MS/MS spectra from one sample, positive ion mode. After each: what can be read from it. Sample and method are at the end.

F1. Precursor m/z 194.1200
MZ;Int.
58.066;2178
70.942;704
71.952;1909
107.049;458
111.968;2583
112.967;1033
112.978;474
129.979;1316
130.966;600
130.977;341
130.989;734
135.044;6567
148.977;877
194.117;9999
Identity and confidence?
Small ions: 58.066 C3H8N+. Eluted at 451 s.

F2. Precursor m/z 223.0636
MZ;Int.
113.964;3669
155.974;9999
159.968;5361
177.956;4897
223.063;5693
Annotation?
Likely inorganic or metal-containing ion. A better scan would help confirm this. (p = 0.78). Eluted at 455 s.

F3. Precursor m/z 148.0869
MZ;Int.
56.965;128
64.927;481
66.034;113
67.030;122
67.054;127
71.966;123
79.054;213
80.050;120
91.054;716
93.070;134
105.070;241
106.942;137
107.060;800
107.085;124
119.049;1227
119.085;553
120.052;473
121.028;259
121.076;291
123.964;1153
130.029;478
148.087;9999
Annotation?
Best ion formula, uncertain: C8H10N3+. Eluted at 456 s.

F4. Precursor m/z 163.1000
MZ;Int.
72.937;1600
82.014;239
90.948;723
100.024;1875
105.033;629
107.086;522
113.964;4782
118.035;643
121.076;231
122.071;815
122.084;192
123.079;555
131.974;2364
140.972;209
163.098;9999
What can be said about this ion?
Small ions: 107.086 C8H11+. Eluted at 451 s.

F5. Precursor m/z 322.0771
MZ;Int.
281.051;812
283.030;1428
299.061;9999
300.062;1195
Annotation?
Likely siloxane background ion. (p = 0.95). Eluted at 455 s.

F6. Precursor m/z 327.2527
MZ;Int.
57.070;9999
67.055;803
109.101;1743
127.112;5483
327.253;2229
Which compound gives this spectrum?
Best ion formula, uncertain: C19H35O4+. Eluted at 453 s.
Fragment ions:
m/z 327.253 C19H35O4+ (precursor)
m/z 127.112 C8H15O+
m/z 109.101 C8H13+
m/z 67.055 C5H7+
m/z 57.070 C4H9+

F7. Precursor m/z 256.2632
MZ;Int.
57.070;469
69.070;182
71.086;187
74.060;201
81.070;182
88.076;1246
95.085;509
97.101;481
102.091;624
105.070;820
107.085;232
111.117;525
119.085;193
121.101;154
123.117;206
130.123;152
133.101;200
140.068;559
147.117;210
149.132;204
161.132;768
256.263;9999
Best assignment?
Likely Palmitamide, CCCCCCCCCCCCCCCC(N)=O or a close isomer (C16H33NO, [M+H]+). (p = 0.72). Eluted at 458 s.
Fragment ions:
m/z 256.263 C16H34NO+ (precursor)
m/z 130.123 C7H16NO+
m/z 123.117 C9H15+
m/z 121.101 C9H13+
m/z 111.117 C8H15+
m/z 107.085 C8H11+
m/z 102.091 C5H12NO+
m/z 97.101 C7H13+
m/z 95.085 C7H11+
m/z 88.076 C4H10NO+
m/z 81.070 C6H9+
m/z 74.060 C3H8NO+
m/z 71.086 C5H11+
m/z 69.070 C5H9+
m/z 57.070 C4H9+
Structure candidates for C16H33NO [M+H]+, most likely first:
Palmitamide, CCCCCCCCCCCCCCCC(N)=O 72%
other 28%

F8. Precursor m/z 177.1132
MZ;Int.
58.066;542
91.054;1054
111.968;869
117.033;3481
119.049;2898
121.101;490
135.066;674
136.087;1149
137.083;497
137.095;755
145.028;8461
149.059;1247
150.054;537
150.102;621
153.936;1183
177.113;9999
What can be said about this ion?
Best ion formula, uncertain: C9H13N4+. This ion alone may not settle the call. Eluted at 459 s.

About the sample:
Source given for the study: C57BL/6N
Acquired on: Q Exactive
This injection: time: pre sleep deprivation; latitude and longitude as deposited: 42.06 N, 87.67 W; extract: methanol-water (1:1); method: C18 reverse phase, positive mode, Q Exactive; material: rodent bedding
Study: ONR Primary - Stool
